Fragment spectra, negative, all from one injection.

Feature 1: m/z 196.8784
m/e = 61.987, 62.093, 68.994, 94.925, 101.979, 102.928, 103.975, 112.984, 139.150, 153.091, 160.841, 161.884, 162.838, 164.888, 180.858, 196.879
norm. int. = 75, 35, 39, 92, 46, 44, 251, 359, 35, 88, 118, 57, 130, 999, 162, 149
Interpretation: Reads as inorganic or metal-containing ion. The spectrum may be mixed. Retention 28.4 min. Energy setting: 21.5.

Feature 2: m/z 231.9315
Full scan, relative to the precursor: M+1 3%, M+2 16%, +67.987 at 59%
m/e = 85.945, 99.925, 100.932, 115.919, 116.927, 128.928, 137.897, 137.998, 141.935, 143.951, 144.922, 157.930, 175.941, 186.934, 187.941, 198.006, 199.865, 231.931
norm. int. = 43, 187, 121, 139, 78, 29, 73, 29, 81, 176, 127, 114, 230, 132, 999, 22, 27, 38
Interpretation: Reads as inorganic or metal-containing ion. Retention 28.4 min. Energy setting: 21.5.

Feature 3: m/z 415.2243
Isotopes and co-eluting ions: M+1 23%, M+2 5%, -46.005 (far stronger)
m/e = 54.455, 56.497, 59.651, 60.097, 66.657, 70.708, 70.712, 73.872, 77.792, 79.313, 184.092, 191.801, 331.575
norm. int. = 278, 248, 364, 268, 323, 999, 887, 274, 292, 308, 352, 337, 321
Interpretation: Best ion formula, uncertain: C23H31N2O5-. Another ion of the same compound would help confirm this. Much of the strong signal is not assigned to this ion. Retention 28.4 min. Energy setting: 21.5.

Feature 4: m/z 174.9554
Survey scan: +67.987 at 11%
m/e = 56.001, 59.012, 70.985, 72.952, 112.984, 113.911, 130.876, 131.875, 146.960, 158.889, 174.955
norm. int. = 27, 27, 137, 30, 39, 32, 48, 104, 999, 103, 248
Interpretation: Reads as inorganic or metal-containing ion. Retention 28.4 min. Energy setting: 21.5.

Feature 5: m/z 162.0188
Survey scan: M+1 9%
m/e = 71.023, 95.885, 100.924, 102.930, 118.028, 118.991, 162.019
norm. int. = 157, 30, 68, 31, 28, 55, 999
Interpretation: Reads as inorganic or metal-containing ion. This scan alone may not settle the call. Retention 28.4 min. Energy setting: 21.5.

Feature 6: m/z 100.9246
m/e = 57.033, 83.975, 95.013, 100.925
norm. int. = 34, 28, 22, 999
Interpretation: Reads as inorganic or metal-containing ion. This scan alone may not settle the call. The spectrum may be mixed. Retention 28.4 min. Energy setting: 21.5.

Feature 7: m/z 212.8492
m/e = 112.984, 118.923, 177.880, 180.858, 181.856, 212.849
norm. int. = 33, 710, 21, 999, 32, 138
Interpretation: Reads as inorganic or metal-containing ion. The spectrum may be mixed. Retention 28.4 min. Energy setting: 21.5.

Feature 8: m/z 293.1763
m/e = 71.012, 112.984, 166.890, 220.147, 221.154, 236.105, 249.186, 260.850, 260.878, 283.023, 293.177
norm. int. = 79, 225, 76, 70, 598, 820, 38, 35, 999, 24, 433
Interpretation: Likely formula C17H26O4 ([M-H]-, ion C17H25O4-). This scan alone may not settle the call. The spectrum may be mixed. Retention 28.5 min. Energy setting: 21.5.
Peaks:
  221.154 C14H21O2- loss of C3H4O2
  236.105 C13H16O4-•
  293.177 precursor

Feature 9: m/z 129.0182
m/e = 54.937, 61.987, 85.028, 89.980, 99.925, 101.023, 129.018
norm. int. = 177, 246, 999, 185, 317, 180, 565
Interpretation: Precursor loses CO2 to 85.028. The spectrum may be mixed. Retention 28.5 min. Energy setting: 21.5.

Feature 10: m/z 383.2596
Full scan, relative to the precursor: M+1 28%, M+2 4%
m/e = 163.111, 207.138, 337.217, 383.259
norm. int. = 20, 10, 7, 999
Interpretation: Likely formula C25H36O3 ([M-H]-, ion C25H35O3-). Retention 28.5 min. Energy setting: 21.5.

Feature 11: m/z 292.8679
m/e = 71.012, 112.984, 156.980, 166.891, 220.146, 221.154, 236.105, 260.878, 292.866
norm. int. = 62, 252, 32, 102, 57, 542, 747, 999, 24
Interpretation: Reads as inorganic or metal-containing ion. This scan alone may not settle the call. The spectrum may be mixed. Retention 28.5 min. Energy setting: 21.5.

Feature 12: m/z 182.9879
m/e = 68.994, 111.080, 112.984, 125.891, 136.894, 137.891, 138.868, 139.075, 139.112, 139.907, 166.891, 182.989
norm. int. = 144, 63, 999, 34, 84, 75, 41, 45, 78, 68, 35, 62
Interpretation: Reads as inorganic or metal-containing ion. The spectrum may be mixed. Retention 28.5 min. Energy setting: 21.5.

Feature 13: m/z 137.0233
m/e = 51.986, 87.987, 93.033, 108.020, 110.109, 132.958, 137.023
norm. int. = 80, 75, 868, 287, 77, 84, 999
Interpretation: Precursor loses CO2 to 93.033. Retention 28.5 min. Energy setting: 21.5.

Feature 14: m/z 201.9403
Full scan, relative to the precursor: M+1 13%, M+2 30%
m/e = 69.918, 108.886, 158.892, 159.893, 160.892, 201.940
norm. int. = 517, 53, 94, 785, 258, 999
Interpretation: Reads as inorganic or metal-containing ion. Retention 28.5 min. Energy setting: 21.5.

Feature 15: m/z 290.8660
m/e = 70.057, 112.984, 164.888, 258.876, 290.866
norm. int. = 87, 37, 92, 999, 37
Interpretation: Reads as inorganic or metal-containing ion. This scan alone may not settle the call. Retention 28.5 min. Energy setting: 21.5.

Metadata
Species: Solanum lycopersicum
MS platform: Thermo Q Exactive Plus Orbitrap
Preparation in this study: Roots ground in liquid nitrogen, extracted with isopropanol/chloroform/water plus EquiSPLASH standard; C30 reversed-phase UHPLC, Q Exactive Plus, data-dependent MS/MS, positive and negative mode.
Strain: Moneymaker
Extract: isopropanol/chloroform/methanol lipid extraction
Material: roots
Treatment: control (no waterlogging)
Method: C30 reversed phase, negative mode
Project: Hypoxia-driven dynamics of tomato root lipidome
